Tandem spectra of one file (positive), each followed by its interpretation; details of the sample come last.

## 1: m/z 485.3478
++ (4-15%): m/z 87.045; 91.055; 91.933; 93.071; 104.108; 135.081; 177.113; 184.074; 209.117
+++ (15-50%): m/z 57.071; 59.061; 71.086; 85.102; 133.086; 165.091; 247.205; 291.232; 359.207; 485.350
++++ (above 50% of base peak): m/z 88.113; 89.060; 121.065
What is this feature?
Tentatively CCCCCCCCCc1ccc(OCCOCCOCCOCCOCCOCCO)cc1 or a related isomer (C27H48O7, [M+H]+). Retention 205 s.
Assigned peaks: 57.071 C4H9+ | 71.086 C5H11+ | 85.102 C6H13+ | 87.045 C4H7O2+ | 91.055 C7H7+ | 93.071 C7H9+ | 121.065 C8H9O+ | 135.081 C9H11O+ | 165.091 C10H13O2+ | 209.117 C12H17O3+ | 247.205 C17H27O+ | 291.232 C19H31O2+ | 359.207 C18H31O7+ | 485.350 precursor
Chance of each structure for C27H48O7 [M+H]+: CCCCCCCCCc1ccc(OCCOCCOCCOCCOCCOCCO)cc1, p=32% | CCCCCCC(C)(C)c1ccc(OCCOCCOCCOCCOCCOCCO)cc1, p=12% | CCC(C)CCC(CC)c1ccc(OCCOCCOCCOCCOCCOCCO)cc1, p=4% | none of these, p=52%

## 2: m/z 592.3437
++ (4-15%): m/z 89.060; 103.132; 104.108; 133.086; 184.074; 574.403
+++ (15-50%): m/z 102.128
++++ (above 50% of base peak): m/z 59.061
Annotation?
Tentative composition C30H52NNaO7P+. Another ion of the same compound would help confirm this. Much of the strong signal is not assigned to this ion. Retention 205 s.

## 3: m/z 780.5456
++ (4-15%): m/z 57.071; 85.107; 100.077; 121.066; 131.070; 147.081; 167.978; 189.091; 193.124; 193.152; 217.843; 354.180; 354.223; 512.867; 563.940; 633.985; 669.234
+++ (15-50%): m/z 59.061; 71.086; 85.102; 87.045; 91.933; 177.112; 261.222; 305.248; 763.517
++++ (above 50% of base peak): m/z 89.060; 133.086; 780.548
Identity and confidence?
Tentative composition C40H78NO13+. Retention 206 s.
Assigned peaks: 57.071 C4H9+ | 71.086 C5H11+ | 85.102 C6H13+ | 87.045 C4H7O2+ | 89.060 C4H9O2+ | 121.066 C8H9O+ | 131.070 C6H11O3+ | 133.086 C6H13O3+ | 147.081 C10H11O+ | 167.978 C2H2NO8+ | 177.112 C8H17O4+ | 189.091 C12H13O2+ | 193.124 C12H17O2+ | 261.222 C18H29O+ | 305.248 C20H33O2+ | 354.180 C14H28NO9+ | 354.223 C26H28N+ | 780.548 precursor

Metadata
Organism or sample type: Homo sapiens
MS platform: Q-Exactive
Preparation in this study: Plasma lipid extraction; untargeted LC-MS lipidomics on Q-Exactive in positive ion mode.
Clinical group: normal control
Material: plasma
Method: positive mode LC-MS, Q-Exactive
Title: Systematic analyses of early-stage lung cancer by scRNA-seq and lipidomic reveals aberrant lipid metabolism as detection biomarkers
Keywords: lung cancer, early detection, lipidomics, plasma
